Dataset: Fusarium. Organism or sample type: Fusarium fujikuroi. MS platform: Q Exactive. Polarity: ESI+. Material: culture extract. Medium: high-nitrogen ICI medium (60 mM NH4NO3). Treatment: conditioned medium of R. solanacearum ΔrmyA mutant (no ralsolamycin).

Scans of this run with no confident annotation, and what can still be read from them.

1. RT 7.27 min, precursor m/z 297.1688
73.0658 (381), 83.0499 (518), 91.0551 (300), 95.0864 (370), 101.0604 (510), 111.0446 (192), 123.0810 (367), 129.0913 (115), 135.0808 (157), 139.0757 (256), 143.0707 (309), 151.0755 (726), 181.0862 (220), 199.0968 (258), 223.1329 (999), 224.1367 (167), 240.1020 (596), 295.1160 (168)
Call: Ion formula probably C16H25O5+. The call may need more than this one scan. Estimated probability 0.75.
Peak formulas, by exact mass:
  73.0658: C4H9O+
  83.0499: C5H7O+
  91.0551: C7H7+
  95.0864: C7H11+
  101.0604: C5H9O2+
  111.0446: C6H7O2+
  123.0810: C8H11O+
  129.0913: C7H13O2+
  135.0808: C9H11O+
  139.0757: C8H11O2+
  151.0755: C9H11O2+
  181.0862: C10H13O3+
  199.0968: C10H15O4+ (loss of C6H10O)
  223.1329: C13H19O3+ (loss of C3H6O2)

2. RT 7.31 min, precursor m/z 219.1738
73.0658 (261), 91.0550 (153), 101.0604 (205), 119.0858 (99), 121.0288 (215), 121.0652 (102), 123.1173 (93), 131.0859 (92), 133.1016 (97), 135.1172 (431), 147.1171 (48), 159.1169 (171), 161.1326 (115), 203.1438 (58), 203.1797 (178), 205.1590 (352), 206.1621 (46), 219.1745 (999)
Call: Ion formula probably C15H23O+. Estimated probability 0.78.
Peak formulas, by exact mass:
  73.0658: C4H9O+
  91.0550: C7H7+
  119.0858: C9H11+
  121.0652: C8H9O+ (loss of C7H14)
  123.1173: C9H15+ (loss of C6H8O)
  131.0859: C10H11+ (loss of C5H12O)
  133.1016: C10H13+ (loss of C5H10O)
  135.1172: C10H15+ (loss of C5H8O)
  147.1171: C11H15+ (loss of C4H8O)
  159.1169: C12H15+ (loss of C3H8O)
  161.1326: C12H17+ (loss of C3H6O)
  203.1438: C14H19O+ (loss of CH4)
  205.1590: C14H21O+ (loss of CH2)
  219.1745: C15H23O+ precursor

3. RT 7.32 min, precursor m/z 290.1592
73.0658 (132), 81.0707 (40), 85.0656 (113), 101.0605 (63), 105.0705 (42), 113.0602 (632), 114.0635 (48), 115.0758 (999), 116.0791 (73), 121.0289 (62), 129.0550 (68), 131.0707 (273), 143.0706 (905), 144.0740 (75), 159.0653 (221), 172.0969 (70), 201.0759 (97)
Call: C13H24NO6+; most likely C13H20O6 as [M+NH4]+. No structure assigned. Estimated probability 0.78.
Peak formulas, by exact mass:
  73.0658: C4H9O+
  81.0707: C6H9+
  85.0656: C5H9O+
  101.0605: C5H9O2+
  105.0705: C8H9+
  113.0602: C6H9O2+
  115.0758: C6H11O2+
  121.0289: C7H5O2+
  129.0550: C6H9O3+
  131.0707: C6H11O3+
  159.0653: C7H11O4+
  172.0969: C8H14NO3+
  201.0759: C9H13O5+ (loss of C4H11NO)

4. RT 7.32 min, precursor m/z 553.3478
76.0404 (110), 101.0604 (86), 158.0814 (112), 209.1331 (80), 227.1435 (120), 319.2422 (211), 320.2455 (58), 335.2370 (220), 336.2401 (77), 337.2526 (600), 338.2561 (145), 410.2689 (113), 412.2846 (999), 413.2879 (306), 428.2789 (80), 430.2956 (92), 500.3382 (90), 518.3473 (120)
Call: Ion formula probably C29H49N2O8+.

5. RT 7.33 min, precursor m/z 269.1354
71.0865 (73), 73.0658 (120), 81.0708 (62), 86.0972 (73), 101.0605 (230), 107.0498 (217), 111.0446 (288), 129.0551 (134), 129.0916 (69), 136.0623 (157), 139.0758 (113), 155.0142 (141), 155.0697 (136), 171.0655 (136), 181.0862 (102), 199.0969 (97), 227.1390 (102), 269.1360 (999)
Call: Fragments with one fitting formula: 101.0605 C5H9O2+, 81.0708 C6H9+, 73.0658 C4H9O+, 71.0865 C5H11+.

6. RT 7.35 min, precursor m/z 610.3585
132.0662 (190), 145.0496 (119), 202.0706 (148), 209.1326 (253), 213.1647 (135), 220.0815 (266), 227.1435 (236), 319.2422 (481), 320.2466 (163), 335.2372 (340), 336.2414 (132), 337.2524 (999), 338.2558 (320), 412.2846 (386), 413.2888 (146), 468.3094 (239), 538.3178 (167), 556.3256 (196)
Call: Tentative formulas, best first: C32H52NO10+ (96% of fragment height). Fragments with one fitting formula: 132.0662 C5H10NO3+.

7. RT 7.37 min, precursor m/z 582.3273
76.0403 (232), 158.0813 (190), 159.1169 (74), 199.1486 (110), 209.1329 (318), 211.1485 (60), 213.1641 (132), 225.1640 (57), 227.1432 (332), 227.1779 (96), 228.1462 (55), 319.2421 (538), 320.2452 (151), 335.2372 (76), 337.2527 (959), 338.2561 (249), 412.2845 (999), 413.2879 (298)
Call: Ion formula probably C30H48NO10+. Another ion of the same compound would help confirm this. Estimated probability 0.70.
Peak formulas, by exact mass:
  76.0403: C2H6NO2+
  158.0813: C7H12NO3+
  159.1169: C12H15+
  199.1486: C15H19+
  209.1329: C16H17+
  211.1485: C16H19+
  213.1641: C16H21+
  225.1640: C17H21+
  227.1432: C16H19O+
  319.2421: C24H31+
  337.2527: C24H33O+
  412.2845: C26H38NO3+

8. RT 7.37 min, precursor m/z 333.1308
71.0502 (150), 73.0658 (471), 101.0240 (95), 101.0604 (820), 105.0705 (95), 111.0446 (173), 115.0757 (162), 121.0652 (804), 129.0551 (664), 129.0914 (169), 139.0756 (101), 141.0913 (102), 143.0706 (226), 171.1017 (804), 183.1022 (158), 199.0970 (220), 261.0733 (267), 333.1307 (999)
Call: C16H22NaO6+; most likely C16H22O6 as [M+Na]+. No structure assigned. This scan alone may not settle the call. Estimated probability 0.76.
Peak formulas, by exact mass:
  71.0502: C4H7O+
  73.0658: C4H9O+
  101.0240: C4H5O3+
  101.0604: C5H9O2+
  105.0705: C8H9+
  111.0446: C6H7O2+
  115.0757: C6H11O2+
  121.0652: C8H9O+
  129.0551: C6H9O3+
  129.0914: C7H13O2+
  139.0756: C8H11O2+
  141.0913: C8H13O2+
  171.1017: C9H15O3+
  183.1022: C10H15O3+
  199.0970: C10H15O4+
  261.0733: C12H14NaO5+ (loss of C4H8O)
  333.1307: C16H22NaO6+ precursor

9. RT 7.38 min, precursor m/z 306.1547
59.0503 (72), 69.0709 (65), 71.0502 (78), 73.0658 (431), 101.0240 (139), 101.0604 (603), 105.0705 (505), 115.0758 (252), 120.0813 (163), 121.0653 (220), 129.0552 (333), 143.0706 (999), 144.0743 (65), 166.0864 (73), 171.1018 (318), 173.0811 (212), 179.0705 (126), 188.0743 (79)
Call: Ion formula probably C13H24NO7+. Estimated probability 0.67.
Peak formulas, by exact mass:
  59.0503: C3H7O+
  69.0709: C5H9+
  71.0502: C4H7O+
  73.0658: C4H9O+
  101.0240: C4H5O3+
  101.0604: C5H9O2+
  105.0705: C8H9+
  115.0758: C6H11O2+
  121.0653: C8H9O+
  129.0552: C6H9O3+
  166.0864: C9H12NO2+
  171.1018: C9H15O3+
  173.0811: C8H13O4+
  179.0705: C10H11O3+

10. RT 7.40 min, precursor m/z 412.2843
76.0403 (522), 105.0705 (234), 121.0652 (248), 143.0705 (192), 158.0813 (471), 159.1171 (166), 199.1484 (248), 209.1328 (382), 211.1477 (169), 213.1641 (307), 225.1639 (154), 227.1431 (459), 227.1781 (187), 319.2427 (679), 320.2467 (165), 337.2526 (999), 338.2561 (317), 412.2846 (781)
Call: C26H38NO3+; most likely C26H41NO5 as [M+H-2H2O]+. No structure assigned. Likely class: Steroids and steroid derivatives. Estimated probability 0.87.
Peak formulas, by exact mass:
  76.0403: C2H6NO2+
  105.0705: C8H9+
  121.0652: C8H9O+
  158.0813: C7H12NO3+
  159.1171: C12H15+
  199.1484: C15H19+
  209.1328: C16H17+
  211.1477: C16H19+
  213.1641: C16H21+
  225.1639: C17H21+
  227.1431: C16H19O+
  319.2427: C24H31+ (loss of C2H7NO3)
  337.2526: C24H33O+ (loss of C2H5NO2)
  412.2846: C26H38NO3+ precursor

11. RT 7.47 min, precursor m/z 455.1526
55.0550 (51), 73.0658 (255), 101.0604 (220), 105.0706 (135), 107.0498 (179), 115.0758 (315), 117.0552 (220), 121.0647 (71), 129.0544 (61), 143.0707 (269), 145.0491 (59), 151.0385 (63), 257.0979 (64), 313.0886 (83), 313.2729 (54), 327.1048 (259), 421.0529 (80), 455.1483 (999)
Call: Fragments with one fitting formula: 117.0552 C5H9O3+, 105.0706 C8H9+, 101.0604 C5H9O2+, 73.0658 C4H9O+, 55.0550 C4H7+.

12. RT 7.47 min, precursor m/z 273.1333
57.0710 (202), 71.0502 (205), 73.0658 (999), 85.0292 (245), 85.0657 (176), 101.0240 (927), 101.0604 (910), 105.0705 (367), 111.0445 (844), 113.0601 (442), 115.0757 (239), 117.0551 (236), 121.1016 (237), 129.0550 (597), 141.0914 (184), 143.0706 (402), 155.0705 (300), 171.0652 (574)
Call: Precursor loses C5H8O4 to 141.0914. Fragments with one fitting formula: 121.1016 C9H13+, 117.0551 C5H9O3+, 105.0705 C8H9+, 101.0604 C5H9O2+, 101.0240 C4H5O3+, 85.0657 C5H9O+, 85.0292 C4H5O2+, 73.0658 C4H9O+, 71.0502 C4H7O+, 57.0710 C4H9+.

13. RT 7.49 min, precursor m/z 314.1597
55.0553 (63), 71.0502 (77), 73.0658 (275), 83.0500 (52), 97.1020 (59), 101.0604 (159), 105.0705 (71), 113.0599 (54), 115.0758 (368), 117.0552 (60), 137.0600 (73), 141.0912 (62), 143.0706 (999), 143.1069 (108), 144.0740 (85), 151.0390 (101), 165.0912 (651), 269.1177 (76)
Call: C15H24NO6+; most likely C15H20O6 as [M+NH4]+. No structure assigned. Estimated probability 0.75.
Peak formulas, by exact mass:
  55.0553: C4H7+
  71.0502: C4H7O+
  73.0658: C4H9O+
  83.0500: C5H7O+
  97.1020: C7H13+
  101.0604: C5H9O2+
  105.0705: C8H9+
  113.0599: C6H9O2+
  115.0758: C6H11O2+
  117.0552: C5H9O3+
  137.0600: C8H9O2+
  141.0912: C8H13O2+
  143.1069: C8H15O2+
  151.0390: C8H7O3+
  165.0912: C10H13O2+

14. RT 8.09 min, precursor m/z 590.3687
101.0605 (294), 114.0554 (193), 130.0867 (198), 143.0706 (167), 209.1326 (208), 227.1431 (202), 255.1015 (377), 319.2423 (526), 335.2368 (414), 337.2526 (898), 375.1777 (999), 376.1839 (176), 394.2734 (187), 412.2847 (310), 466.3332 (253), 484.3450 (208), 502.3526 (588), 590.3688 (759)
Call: C33H52NO8+; most likely C33H51NO8 as [M+H]+. No structure assigned. Likely class: Steroids and steroid derivatives. Estimated probability 0.84.
Peak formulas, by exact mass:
  101.0605: C5H9O2+
  114.0554: C5H8NO2+
  130.0867: C6H12NO2+
  209.1326: C16H17+
  227.1431: C16H19O+
  255.1015: C16H15O3+
  319.2423: C24H31+
  335.2368: C24H31O+
  337.2526: C24H33O+
  412.2847: C26H38NO3+
  466.3332: C30H44NO3+
  484.3450: C30H46NO4+
  502.3526: C30H48NO5+ (loss of C3H4O3)
  590.3688: C33H52NO8+ precursor

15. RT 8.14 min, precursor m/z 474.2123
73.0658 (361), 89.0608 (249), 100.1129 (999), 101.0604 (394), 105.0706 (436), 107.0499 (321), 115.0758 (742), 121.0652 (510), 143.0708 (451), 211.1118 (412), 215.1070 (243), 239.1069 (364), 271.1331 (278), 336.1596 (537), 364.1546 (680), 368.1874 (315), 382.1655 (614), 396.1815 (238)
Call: C25H32NO8+; most likely C25H31NO8 as [M+H]+. No structure assigned. Estimated probability 0.86.
Peak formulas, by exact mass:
  73.0658: C4H9O+
  89.0608: C4H9O2+
  100.1129: C6H14N+
  101.0604: C5H9O2+
  105.0706: C8H9+
  107.0499: C7H7O+
  115.0758: C6H11O2+
  121.0652: C8H9O+
  211.1118: C15H15O+
  215.1070: C14H15O2+
  239.1069: C16H15O2+
  271.1331: C17H19O3+
  336.1596: C21H22NO3+
  364.1546: C22H22NO4+
  368.1874: C22H26NO4+
  382.1655: C22H24NO5+ (loss of C3H8O3)
  396.1815: C23H26NO5+ (loss of C2H6O3)

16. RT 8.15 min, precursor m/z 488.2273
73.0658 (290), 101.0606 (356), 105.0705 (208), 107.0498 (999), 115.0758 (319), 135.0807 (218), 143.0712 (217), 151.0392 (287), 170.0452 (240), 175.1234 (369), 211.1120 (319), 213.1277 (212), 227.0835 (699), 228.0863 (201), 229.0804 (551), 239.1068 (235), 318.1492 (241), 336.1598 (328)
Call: Fragments with one fitting formula: 105.0705 C8H9+, 101.0606 C5H9O2+, 73.0658 C4H9O+.

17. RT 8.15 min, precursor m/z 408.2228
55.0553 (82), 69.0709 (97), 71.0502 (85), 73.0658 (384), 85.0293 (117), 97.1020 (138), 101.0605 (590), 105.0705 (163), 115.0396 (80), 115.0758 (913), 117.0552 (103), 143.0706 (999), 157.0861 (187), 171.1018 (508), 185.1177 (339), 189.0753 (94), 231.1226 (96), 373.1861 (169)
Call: C18H34NO9+; most likely C18H30O9 as [M+NH4]+. No structure assigned. Estimated probability 0.87.
Peak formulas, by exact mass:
  55.0553: C4H7+
  69.0709: C5H9+
  71.0502: C4H7O+
  73.0658: C4H9O+
  85.0293: C4H5O2+
  97.1020: C7H13+
  101.0605: C5H9O2+
  105.0705: C8H9+
  115.0396: C5H7O3+
  115.0758: C6H11O2+
  117.0552: C5H9O3+
  157.0861: C8H13O3+
  171.1018: C9H15O3+
  185.1177: C10H17O3+
  189.0753: C8H13O5+
  231.1226: C11H19O5+
  373.1861: C18H29O8+ (loss of H2O + NH3)

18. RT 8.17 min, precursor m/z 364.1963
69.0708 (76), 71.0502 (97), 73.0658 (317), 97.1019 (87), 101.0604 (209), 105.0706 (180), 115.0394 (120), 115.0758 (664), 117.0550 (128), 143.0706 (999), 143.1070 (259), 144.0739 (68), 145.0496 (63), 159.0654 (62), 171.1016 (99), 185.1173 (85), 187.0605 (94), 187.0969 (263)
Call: C16H30NO8+; most likely C16H26O8 as [M+NH4]+. No structure assigned. Estimated probability 0.78.
Peak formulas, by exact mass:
  69.0708: C5H9+
  71.0502: C4H7O+
  73.0658: C4H9O+
  97.1019: C7H13+
  101.0604: C5H9O2+
  105.0706: C8H9+
  115.0394: C5H7O3+
  115.0758: C6H11O2+
  117.0550: C5H9O3+
  143.1070: C8H15O2+
  145.0496: C6H9O4+
  159.0654: C7H11O4+
  171.1016: C9H15O3+
  185.1173: C10H17O3+
  187.0605: C8H11O5+
  187.0969: C9H15O4+

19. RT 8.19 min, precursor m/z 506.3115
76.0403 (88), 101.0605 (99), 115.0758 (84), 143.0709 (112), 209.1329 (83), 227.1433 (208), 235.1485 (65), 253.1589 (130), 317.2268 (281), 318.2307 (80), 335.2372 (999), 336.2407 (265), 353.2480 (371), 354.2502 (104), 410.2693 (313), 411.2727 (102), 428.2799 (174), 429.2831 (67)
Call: C28H44NO7+; most likely C28H43NO7 as [M+H]+. No structure assigned.

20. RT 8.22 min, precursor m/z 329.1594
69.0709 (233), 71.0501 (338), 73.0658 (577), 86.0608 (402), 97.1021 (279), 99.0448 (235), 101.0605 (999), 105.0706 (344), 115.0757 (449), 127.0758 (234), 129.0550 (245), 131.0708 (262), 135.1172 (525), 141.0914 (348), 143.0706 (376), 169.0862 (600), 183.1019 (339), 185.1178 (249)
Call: C16H25O7+; most likely C16H24O7 as [M+H]+. No structure assigned. Estimated probability 0.71.
Peak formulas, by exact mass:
  69.0709: C5H9+
  71.0501: C4H7O+
  73.0658: C4H9O+
  97.1021: C7H13+
  99.0448: C5H7O2+
  101.0605: C5H9O2+
  105.0706: C8H9+
  115.0757: C6H11O2+
  127.0758: C7H11O2+
  129.0550: C6H9O3+
  131.0708: C6H11O3+
  135.1172: C10H15+
  141.0914: C8H13O2+
  169.0862: C9H13O3+
  183.1019: C10H15O3+
  185.1178: C10H17O3+

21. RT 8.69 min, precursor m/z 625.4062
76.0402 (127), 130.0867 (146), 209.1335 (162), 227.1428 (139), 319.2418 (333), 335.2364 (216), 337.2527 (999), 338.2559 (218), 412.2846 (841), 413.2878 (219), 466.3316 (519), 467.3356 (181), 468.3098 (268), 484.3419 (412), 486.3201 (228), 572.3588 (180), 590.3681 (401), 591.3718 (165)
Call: C33H57N2O9+; most likely C33H53NO9 as [M+NH4]+. No structure assigned. Estimated probability 0.71.
Peak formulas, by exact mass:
  76.0402: C2H6NO2+
  130.0867: C6H12NO2+
  209.1335: C16H17+
  227.1428: C16H19O+
  319.2418: C24H31+
  337.2527: C24H33O+
  412.2846: C23H40O6+•
  466.3316: C30H44NO3+
  468.3098: C26H44O7+•
  486.3201: C26H46O8+•
  572.3588: C33H50NO7+ (loss of 2 H2O + NH3)
  590.3681: C33H52NO8+ (loss of H2O + NH3)

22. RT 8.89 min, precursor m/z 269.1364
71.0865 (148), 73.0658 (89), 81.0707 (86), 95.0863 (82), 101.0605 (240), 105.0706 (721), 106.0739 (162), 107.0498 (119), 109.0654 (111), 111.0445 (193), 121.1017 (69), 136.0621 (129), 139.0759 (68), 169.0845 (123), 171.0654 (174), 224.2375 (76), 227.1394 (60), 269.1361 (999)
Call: Ion formula probably C12H22NaO5+. Another ion of the same compound would help confirm this. Estimated probability 0.67.
Peak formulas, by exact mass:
  71.0865: C5H11+
  73.0658: C4H9O+
  81.0707: C6H9+
  95.0863: C7H11+
  101.0605: C5H9O2+
  105.0706: C8H9+
  107.0498: C7H7O+
  109.0654: C7H9O+
  111.0445: C6H7O2+
  121.1017: C9H13+
  139.0759: C8H11O2+
  169.0845: C7H14NaO3+
  171.0654: C8H11O4+ (loss of C4H11NaO)
  269.1361: C12H22NaO5+ precursor

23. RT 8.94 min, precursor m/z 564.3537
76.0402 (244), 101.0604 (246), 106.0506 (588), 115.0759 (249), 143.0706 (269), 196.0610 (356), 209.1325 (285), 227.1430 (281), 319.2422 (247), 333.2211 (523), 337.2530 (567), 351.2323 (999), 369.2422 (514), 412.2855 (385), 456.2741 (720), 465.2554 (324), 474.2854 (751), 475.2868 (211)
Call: C31H50NO8+; most likely C31H49NO8 as [M+H]+. No structure assigned. This scan alone may not settle the call. Estimated probability 0.71.
Peak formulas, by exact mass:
  76.0402: C2H6NO2+
  101.0604: C5H9O2+
  106.0506: C3H8NO3+
  115.0759: C6H11O2+
  196.0610: C9H10NO4+
  209.1325: C16H17+
  227.1430: C16H19O+
  337.2530: C24H33O+
  369.2422: C24H33O3+
  412.2855: C26H38NO3+
  456.2741: C24H40O8+•
  474.2854: C27H40NO6+ (loss of C4H10O2)

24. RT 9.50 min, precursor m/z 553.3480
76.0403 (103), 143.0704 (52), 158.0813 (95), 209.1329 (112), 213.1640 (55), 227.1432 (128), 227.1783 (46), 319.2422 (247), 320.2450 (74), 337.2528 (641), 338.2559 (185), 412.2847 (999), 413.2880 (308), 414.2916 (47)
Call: Ion formula probably C29H49N2O8+.

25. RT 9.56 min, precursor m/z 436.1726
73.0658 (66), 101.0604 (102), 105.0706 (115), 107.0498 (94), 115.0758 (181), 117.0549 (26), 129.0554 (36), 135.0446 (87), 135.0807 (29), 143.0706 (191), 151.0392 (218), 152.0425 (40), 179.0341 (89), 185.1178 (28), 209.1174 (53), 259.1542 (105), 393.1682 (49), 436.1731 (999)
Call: Ion formula probably C23H27NNaO6+. This scan alone may not settle the call. Estimated probability 0.56.
Peak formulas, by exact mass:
  73.0658: C4H9O+
  101.0604: C5H9O2+
  105.0706: C8H9+
  107.0498: C7H7O+
  115.0758: C6H11O2+
  117.0549: C5H9O3+
  129.0554: C6H9O3+
  135.0446: C8H7O2+
  135.0807: C9H11O+
  151.0392: C8H7O3+
  179.0341: C9H7O4+
  185.1178: C10H17O3+
  209.1174: C12H17O3+
  393.1682: C22H26NaO5+ (loss of HNCO)
  436.1731: C23H27NNaO6+ precursor
